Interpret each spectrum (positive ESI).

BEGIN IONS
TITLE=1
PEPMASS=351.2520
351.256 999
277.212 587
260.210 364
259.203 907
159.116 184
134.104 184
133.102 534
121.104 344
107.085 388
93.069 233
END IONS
Formula: undetermined. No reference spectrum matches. tR 6.2 min.

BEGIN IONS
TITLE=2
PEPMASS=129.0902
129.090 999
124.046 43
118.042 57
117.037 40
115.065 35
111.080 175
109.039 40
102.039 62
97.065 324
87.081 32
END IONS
Ion C7H13O2+, likely [M+H]+ of C7H12O2; structure open. This scan alone may not settle the call. Estimated probability 0.79. tR 6.2 min.
Annotated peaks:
  m/z 129.090 precursor
  m/z 111.080 C7H11O+ loss of H2O
  m/z 97.065 C6H9O+ loss of CH4O
  m/z 87.081 C5H11O+ loss of C2H2O
Chance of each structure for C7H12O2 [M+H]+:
  3-Methyl-3-butenyl acetate, C=C(C)CCOC(C)=O (0.31)
  CC1CCC(=O)OC1C (0.07)
  methyl 2,3-dimethylcyclopropane-1-carboxylate, COC(=O)C1C(C)C1C (0.05)
  something else (0.57)

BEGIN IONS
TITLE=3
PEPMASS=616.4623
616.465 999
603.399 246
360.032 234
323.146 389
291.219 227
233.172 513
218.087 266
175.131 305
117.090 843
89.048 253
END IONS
Best ion formula, uncertain: C30H66NO11+. tR 5.8 min.

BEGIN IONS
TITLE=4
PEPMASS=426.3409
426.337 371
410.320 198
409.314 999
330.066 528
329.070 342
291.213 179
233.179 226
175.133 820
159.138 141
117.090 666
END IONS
Precursor loses NH3 to 409.314. Formula: undetermined. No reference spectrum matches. tR 5.9 min.

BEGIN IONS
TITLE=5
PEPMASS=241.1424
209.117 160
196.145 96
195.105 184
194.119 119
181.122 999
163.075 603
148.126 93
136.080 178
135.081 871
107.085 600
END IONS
Ion C13H21O4+, likely [M+H]+ of C13H20O4; structure open. Estimated probability 0.90. tR 5.7 min.
Annotated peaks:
  m/z 209.117 C12H17O3+ loss of CH4O
  m/z 181.122 C11H17O2+ loss of C2H4O2
  m/z 163.075 C10H11O2+ loss of C3H10O2
  m/z 135.081 C9H11O+ loss of C4H10O3
  m/z 107.085 C8H11+ loss of C5H10O4

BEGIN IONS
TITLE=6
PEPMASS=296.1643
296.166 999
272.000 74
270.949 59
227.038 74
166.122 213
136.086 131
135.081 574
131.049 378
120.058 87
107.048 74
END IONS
[M+H]+ of C19H21NO2; best candidate, uncertain: Herclavine, COc1ccc(CCN(C)C(=O)C=Cc2ccccc2)cc1. This scan alone may not settle the call. Estimated probability 0.50. tR 5.8 min.
Annotated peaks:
  m/z 296.166 precursor
  m/z 166.122 C10H16NO+ loss of C9H6O
  m/z 135.081 C9H11O+ loss of C10H11NO
  m/z 131.049 C9H7O+ loss of C10H15NO
  m/z 107.048 C7H7O+ loss of C12H15NO
Chance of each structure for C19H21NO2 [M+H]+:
  Herclavine, COc1ccc(CCN(C)C(=O)C=Cc2ccccc2)cc1 (0.50)
  CC(NC(=O)C=Cc1ccccc1)=C1C(=O)CC2C1C2(C)C (0.05)
  something else (0.45)

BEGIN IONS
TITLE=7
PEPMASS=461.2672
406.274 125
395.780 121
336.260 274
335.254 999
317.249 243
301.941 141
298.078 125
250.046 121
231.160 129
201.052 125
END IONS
Ion C23H42O7P+, likely [M+H]+ of C23H41O7P; structure open. This scan alone may not settle the call. Estimated probability 0.71. tR 5.9 min.
Annotated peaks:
  m/z 335.254 C21H35O3+ loss of C2H7O4P
  m/z 317.249 C21H33O2+ loss of C2H9O5P
  m/z 231.160 C12H23O4+
Chance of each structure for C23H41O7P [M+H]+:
  CCC=CCC=CCC=CCCCCCCCC(=O)OCC(O)COP(=O)(O)OCC (0.28)
  CCCCCC=CCC=CCC=CCCCCC(=O)OCC(O)COP(=O)(O)OCC (0.20)
  something else (0.52)

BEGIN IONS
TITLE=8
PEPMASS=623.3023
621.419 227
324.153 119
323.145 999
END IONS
Best ion formula, uncertain: C30H48NaO12+. Estimated probability 0.52. tR 5.8 min.

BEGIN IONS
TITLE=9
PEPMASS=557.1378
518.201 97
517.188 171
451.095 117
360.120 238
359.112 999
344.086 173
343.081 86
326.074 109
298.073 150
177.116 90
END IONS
Best ion formula, uncertain: C26H30KO11+. This scan alone may not settle the call. Estimated probability 0.72. tR 5.6 min.
Annotated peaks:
  m/z 451.095 C19H24KO10+ loss of C7H6O

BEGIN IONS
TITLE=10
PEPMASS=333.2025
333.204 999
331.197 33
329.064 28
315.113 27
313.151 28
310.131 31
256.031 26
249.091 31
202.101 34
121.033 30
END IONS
Best ion formula, uncertain: C20H29O4+. This scan alone may not settle the call. tR 5.9 min.

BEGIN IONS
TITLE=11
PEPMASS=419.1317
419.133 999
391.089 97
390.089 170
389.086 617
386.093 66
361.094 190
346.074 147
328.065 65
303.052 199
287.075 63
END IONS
[M+H]+ of C21H22O9; a weak lead is COc1ccc(-c2oc3c(OC)c(OC)c(OC)c(O)c3c(=O)c2OC)cc1OC or something close to it. tR 5.7 min.

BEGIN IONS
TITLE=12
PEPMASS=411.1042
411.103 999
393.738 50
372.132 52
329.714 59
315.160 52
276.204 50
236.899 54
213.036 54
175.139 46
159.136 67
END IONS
Best ion formula, uncertain: C20H20NaO8+. This scan alone may not settle the call. tR 6.1 min.

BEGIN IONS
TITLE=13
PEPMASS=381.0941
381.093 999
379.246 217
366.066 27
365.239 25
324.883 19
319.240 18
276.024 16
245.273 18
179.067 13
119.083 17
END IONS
Best ion formula, uncertain: C19H18NaO7+. This scan alone may not settle the call. tR 5.6 min.

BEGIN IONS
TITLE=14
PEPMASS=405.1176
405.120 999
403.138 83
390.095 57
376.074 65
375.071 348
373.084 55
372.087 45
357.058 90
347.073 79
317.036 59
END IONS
Ion C20H21O9+, likely [M+H]+ of C20H20O9; structure open. Class: Flavonoids. Estimated probability 0.84. tR 6.0 min.
Annotated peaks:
  m/z 405.120 precursor
  m/z 375.071 C18H15O9+ loss of C2H6
  m/z 357.058 C18H13O8+ loss of C2H8O
  m/z 347.073 C17H15O8+ loss of C3H6O

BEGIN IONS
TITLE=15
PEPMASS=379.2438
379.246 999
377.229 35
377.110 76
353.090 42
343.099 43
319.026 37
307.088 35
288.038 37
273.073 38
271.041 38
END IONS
Formula: undetermined. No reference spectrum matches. tR 5.6 min.

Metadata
Sample origin: Citrus sinensis
Instrument: maXis 4G
Study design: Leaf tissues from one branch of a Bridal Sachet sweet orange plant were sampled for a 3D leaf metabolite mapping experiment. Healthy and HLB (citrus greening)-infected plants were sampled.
Extract: ethanol (100%)
Material: leaf
Project: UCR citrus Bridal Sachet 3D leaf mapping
